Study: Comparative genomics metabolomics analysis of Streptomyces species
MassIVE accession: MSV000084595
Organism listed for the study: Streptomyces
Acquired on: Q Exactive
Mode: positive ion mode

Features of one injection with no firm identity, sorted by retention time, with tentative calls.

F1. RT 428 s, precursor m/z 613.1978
81.0342=11 (C5H5O+)
85.0290=40 (C4H5O2+)
97.0289=66 (C5H5O2+)
109.0285=11 (C6H5O2+)
127.0391=100 (C6H7O3+)
145.0496=66 (C6H9O4+)
163.0605=10 (C6H11O5+)
241.0713=6 (C11H13O6+)
253.0718=10 (C12H13O6+)
307.1012=9
Result: Tentative composition C24H37O18+.

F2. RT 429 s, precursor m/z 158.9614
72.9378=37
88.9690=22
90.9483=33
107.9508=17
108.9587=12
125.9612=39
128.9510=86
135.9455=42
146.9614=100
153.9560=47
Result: Likely inorganic or metal-containing ion.

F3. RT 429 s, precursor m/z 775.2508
81.0342=9 (C5H5O+)
85.0289=32 (C4H5O2+)
97.0289=66 (C5H5O2+)
109.0287=11 (C6H5O2+)
127.0392=100 (C6H7O3+)
145.0496=72 (C6H9O4+)
241.0712=9 (C11H13O6+)
253.0707=12 (C12H13O6+)
289.0922=10 (C12H17O8+)
307.1024=17 (C12H19O9+)
Result: Tentative composition C30H47O23+.
Possible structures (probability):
OCC1OC(OC2C3COC2C(O)C(OC2C(O)C(CO)OC(OC4C5COC4C(O)C(O)O5)C2O)O3)C(O)C(OC2OC3COC(C3O)C2O)C1O as [M+H]+, p=18%
OCC1OC(OC2C3COC2C(O)C(OC2C(O)C(CO)OC(OC4C5COC4C(O)C(OC4C(O)C(O)OC(CO)C4O)O5)C2O)O3)C(O)C(O)C1O as [M+H-H2O]+, p=5%
none of these, p=77%

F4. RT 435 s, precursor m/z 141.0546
71.0499=13 (C4H7O+ (C3H2O2 lost))
81.0342=73 (C5H5O+ (C2H4O2 lost))
95.0497=18 (C6H7O+ (CH2O2 lost))
95.0860=10
109.0288=100 (C6H5O2+ (CH4O lost))
111.0444=22 (C6H7O2+ (CH2O lost))
113.0601=15 (C6H9O2+ (CO lost))
116.9724=28
118.9677=16
141.0548=47 (C7H9O3+ precursor)
Result: Ion C7H9O3+, likely [M+H]+ of C7H8O3; structure open.

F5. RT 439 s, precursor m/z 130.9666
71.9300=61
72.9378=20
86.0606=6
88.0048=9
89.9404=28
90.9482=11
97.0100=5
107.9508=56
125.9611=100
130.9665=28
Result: Likely inorganic or metal-containing ion.

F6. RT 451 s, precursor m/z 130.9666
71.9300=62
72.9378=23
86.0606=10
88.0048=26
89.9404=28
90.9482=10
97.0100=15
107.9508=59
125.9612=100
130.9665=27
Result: Likely inorganic or metal-containing ion.

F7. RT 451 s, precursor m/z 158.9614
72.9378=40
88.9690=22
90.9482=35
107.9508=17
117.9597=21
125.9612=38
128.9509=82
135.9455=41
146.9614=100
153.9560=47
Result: Likely inorganic or metal-containing ion.

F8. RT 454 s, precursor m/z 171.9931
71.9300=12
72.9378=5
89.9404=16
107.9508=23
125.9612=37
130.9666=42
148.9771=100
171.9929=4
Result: Likely inorganic or metal-containing ion.

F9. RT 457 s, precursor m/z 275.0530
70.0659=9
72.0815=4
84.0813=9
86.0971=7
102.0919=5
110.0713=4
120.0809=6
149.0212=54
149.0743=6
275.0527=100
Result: Fragments with one fitting formula: 110.0713 C5H8N3+, 84.0813 C5H10N+. Commonly read as 84.0813 (lysine or pipecolate immonium), though other structures fit. Formula: undetermined. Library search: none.

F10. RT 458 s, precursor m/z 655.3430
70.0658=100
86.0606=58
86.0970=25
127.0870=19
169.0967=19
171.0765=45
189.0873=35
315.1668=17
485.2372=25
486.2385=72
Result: Fragments with one fitting formula: 171.0765 C7H11N2O3+, 127.0870 C6H11N2O+, 86.0970 C5H12N+, 86.0606 C4H8NO+. Commonly read as 86.0970 (leucine or isoleucine immonium), though other structures fit. Formula: undetermined. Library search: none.

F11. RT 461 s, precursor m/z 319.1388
110.0716=35 (C5H8N3+)
122.0603=100 (C7H8NO+ (C8H11N3O3 lost))
156.0769=16 (C6H10N3O2+ (C9H9NO2 lost))
164.0706=17 (C9H10NO2+ (C6H9N3O2 lost))
231.0766=17 (C12H11N2O3+ (C3H8N2O lost))
231.1241=48 (C12H15N4O+ (C3H4O3 lost))
259.1190=26 (C13H15N4O2+ (C2H4O2 lost))
273.1351=10 (C14H17N4O2+ (CH2O2 lost))
277.1295=98 (C13H17N4O3+ (C2H2O lost))
302.1248=44
Result: Ion C15H19N4O4+, likely [M+H]+ of C15H18N4O4; structure open. Class: Carboxylic acids and derivatives.
Possible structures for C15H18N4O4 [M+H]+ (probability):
CC(=O)c1cccn1CCC(=O)NC(Cc1cnc[nH]1)C(=O)O (in silico), p=17%
none of these, p=83%

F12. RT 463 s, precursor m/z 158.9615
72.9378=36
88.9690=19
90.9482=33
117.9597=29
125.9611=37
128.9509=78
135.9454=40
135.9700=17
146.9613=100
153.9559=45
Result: Likely inorganic or metal-containing ion.

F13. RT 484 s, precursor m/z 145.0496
71.0499=11 (C4H7O+ (C2H2O3 lost))
81.0341=17 (C5H5O+ (CH2O2 + H2O lost))
85.0290=20 (C4H5O2+ (C2H4O2 lost))
87.0083=28 (C3H3O3+ (C3H6O lost))
97.0081=13
99.0445=82 (C5H7O2+ (CH2O2 lost))
121.9664=25
122.0195=100
127.0391=45 (C6H7O3+ (H2O lost))
145.0496=67 (C6H9O4+ precursor)
Result: Composition C6H9O4+; not identified further.

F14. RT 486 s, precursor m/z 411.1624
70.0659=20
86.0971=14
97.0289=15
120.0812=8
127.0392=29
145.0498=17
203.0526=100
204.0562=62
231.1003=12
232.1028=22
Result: Losses from the precursor: C6H12O6 to 231.1003. Fragments with one fitting formula: 145.0498 C6H9O4+, 127.0392 C6H7O3+, 120.0812 C8H10N+, 97.0289 C5H5O2+, 86.0971 C5H12N+. Formula: undetermined. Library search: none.

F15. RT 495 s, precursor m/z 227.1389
70.0659=35 (C4H8N+ (C7H11NO3 lost))
85.0289=24 (C4H5O2+ (C7H14N2O lost))
91.0547=23 (C7H7+ (C4H12N2O3 lost))
105.0700=24 (C8H9+ (C3H10N2O3 lost))
133.1013=100 (C10H13+ (CH6N2O3 lost))
147.1169=22
151.1117=71 (C10H15O+ (CH4N2O2 lost))
155.0700=22 (C8H11O3+ (C3H8N2 lost))
193.1225=41
211.1329=31
Result: Tentative composition C11H19N2O3+.

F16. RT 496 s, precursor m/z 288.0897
110.0603=5 (C6H8NO+ (C6H10O4S lost))
148.0754=9 (C9H10NO+ (C3H8O4S lost))
175.0426=7 (C7H11O3S+ (C5H7NO2 lost))
187.0430=5 (C8H11O3S+ (C4H7NO2 lost))
198.0221=23 (C8H8NO3S+ (C4H10O2 lost))
200.0369=13
224.0741=8 (C11H14NO2S+ (CH2O2 + H2O lost))
252.0691=12 (C12H14NO3S+ (2 H2O lost))
270.0789=13
288.0896=100 (C12H18NO5S+ precursor)
Result: Tentative composition C12H18NO5S+.

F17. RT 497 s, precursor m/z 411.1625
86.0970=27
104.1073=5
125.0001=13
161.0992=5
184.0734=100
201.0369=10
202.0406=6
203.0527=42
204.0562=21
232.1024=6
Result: Fragments with one fitting formula: 104.1073 C5H14NO+, 86.0970 C5H12N+. Formula: undetermined. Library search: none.

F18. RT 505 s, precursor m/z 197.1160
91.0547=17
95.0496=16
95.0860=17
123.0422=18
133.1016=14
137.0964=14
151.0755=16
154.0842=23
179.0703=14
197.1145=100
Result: Losses from the precursor: C2H6O to 151.0755, C2H4O2 to 137.0964, CH2O2 + H2O to 133.1016. Fragments with one fitting formula: 137.0964 C9H13O+, 133.1016 C10H13+, 95.0860 C7H11+, 95.0496 C6H7O+, 91.0547 C7H7+. Commonly read as 91.0547 (benzyl or tropylium), though other structures fit. Formula: undetermined. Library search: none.

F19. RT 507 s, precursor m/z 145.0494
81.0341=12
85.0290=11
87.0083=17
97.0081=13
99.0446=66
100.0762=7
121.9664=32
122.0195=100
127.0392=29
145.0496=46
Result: Composition C6H9O4+; not identified further.

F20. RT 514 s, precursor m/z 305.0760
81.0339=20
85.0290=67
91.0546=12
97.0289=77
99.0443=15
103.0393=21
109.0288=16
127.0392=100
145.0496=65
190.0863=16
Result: Fragments with one fitting formula: 127.0392 C6H7O3+, 109.0288 C6H5O2+, 103.0393 C4H7O3+, 99.0443 C5H7O2+, 97.0289 C5H5O2+, 91.0546 C7H7+, 85.0290 C4H5O2+, 81.0339 C5H5O+. Formula candidates: C14H13N2O6+ (score 0.14, explains 79%). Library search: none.

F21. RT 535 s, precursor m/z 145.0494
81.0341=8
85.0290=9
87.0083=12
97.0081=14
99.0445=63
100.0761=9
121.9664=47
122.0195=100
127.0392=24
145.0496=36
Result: Composition C6H9O4+; not identified further. Some main peaks are unassigned, so the spectrum may be mixed.

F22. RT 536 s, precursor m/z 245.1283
70.0658=77 (C4H8N+ (C10H9NO2 lost))
71.0692=13
71.0862=9 (C5H11+ (C9H6N2O2 lost))
88.0763=100 (C4H10NO+ (C10H7NO lost))
98.0605=12 (C5H8NO+ (C9H9NO lost))
102.0918=32 (C5H12NO+ (C9H5NO lost))
106.0867=52 (C4H12NO2+ (C10H5N lost))
120.0811=27 (C8H10N+ (C6H7NO2 lost))
121.0845=36
228.2323=52
Result: [M+H]+ of C14H16N2O2; a weak lead is cyclo(L-Phe-D-Pro), O=C1NC(Cc2ccccc2)C(=O)N2CCCC12 or something close to it.
Possible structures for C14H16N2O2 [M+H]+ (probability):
cyclo(L-Phe-D-Pro), O=C1NC(Cc2ccccc2)C(=O)N2CCCC12, p=25%
none of these, p=75%

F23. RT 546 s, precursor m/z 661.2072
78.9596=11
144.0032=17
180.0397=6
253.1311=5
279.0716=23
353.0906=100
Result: Formula: undetermined. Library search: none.

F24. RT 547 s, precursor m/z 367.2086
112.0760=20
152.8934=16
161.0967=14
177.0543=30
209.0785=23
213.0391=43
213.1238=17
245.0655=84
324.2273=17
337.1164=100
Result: Fragments with one fitting formula: 112.0760 C6H10NO+. Formula: undetermined. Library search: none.

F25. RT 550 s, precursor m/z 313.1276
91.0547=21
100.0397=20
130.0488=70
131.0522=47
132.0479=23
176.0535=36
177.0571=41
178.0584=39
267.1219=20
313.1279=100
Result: Losses from the precursor: CH2O2 to 267.1219. Fragments with one fitting formula: 100.0397 C4H6NO2+, 91.0547 C7H7+. Commonly read as 91.0547 (benzyl or tropylium), though other structures fit. Formula: undetermined. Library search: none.

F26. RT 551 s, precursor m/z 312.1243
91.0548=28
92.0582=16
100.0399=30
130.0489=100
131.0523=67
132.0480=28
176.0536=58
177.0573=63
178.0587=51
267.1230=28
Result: Fragments with one fitting formula: 100.0399 C4H6NO2+, 91.0548 C7H7+. Commonly read as 91.0548 (benzyl or tropylium), though other structures fit. Formula: undetermined. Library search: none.

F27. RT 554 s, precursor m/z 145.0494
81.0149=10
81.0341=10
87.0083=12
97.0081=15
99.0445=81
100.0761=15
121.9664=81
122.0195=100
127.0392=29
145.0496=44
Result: Composition C6H9O4+; not identified further. A better scan would help confirm this. Some main peaks are unassigned, so the spectrum may be mixed.

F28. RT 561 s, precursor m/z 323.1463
85.0291=43 (C4H5O2+)
91.0546=42 (C7H7+)
97.0289=36 (C5H5O2+)
189.0691=46
203.0316=67
205.0470=72 (C9H10NaO4+ (C6H14O2 lost))
263.0524=100
279.0484=31
289.1797=26
307.1106=28
Result: Tentative composition C15H24NaO6+.

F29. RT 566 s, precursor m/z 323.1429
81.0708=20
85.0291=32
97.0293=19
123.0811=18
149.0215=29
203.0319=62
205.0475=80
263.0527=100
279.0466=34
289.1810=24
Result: Fragments with one fitting formula: 123.0811 C8H11O+, 85.0291 C4H5O2+. Formula: undetermined. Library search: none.

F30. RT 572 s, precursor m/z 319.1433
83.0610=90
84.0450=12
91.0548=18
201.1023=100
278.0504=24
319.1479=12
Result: Fragments with one fitting formula: 91.0548 C7H7+, 84.0450 C4H6NO+, 83.0610 C4H7N2+. Commonly read as 91.0548 (benzyl or tropylium), though other structures fit. Formula candidates: C20H19N2O2+ (score 0.33, explains 76%). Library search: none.

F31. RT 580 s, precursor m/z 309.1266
87.0268=6 (C4H7S+)
91.0547=22 (C7H7+ benzyl/tropylium)
100.0398=23 (C4H6NO2+)
128.0530=100 (C6H10NS+ (C9H11NO3 lost))
136.0758=16 (C8H10NO+ (*NC(=O)Cc1ccccc1))
146.0634=10 (C6H12NOS+ (C9H9NO2 lost))
174.0584=94 (C7H12NO2S+ (*CC1NC(C(=O)O)C(C)(C)S1))
177.1025=12 (C10H13N2O+ (C5H8O2S lost))
263.1212=19 (C14H19N2OS+ (CH2O2 lost))
309.1264=73 (C15H21N2O3S+ precursor)
Result: [M+H]+ of C15H20N2O3S, probably benzylpenilloic acid, CC1(C)SC(CNC(=O)Cc2ccccc2)NC1C(=O)O. Class: Carboxylic acids and derivatives.
Possible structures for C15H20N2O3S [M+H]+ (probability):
benzylpenilloic acid, CC1(C)SC(CNC(=O)Cc2ccccc2)NC1C(=O)O, p=78%
none of these, p=22%

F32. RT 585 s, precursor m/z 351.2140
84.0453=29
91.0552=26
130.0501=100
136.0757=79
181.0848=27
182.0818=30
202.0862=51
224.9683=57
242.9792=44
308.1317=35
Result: Fragments with one fitting formula: 136.0757 C8H10NO+, 130.0501 C5H8NO3+. Commonly read as 136.0757 (tyrosine immonium), though other structures fit. Formula: undetermined. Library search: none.

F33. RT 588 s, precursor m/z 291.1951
79.0549=44 (C6H7+)
81.0706=52 (C6H9+)
95.0497=47 (C6H7O+ (C12H20O2 lost))
95.0860=54 (C7H11+ (C11H16O3 lost))
107.0861=46 (C8H11+ (C10H16O3 lost))
119.0860=34 (C9H11+ (C9H16O3 lost))
121.1012=35 (C9H13+ (C9H14O3 lost))
233.1151=63
235.1304=100
275.2004=90
Result: Composition C18H27O3+; not identified further.

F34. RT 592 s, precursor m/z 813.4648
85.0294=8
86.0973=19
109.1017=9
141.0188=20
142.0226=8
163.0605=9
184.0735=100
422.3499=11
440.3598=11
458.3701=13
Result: Fragments with one fitting formula: 163.0605 C6H11O5+, 141.0188 C6H5O4+, 109.1017 C8H13+. Formula: undetermined. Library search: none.
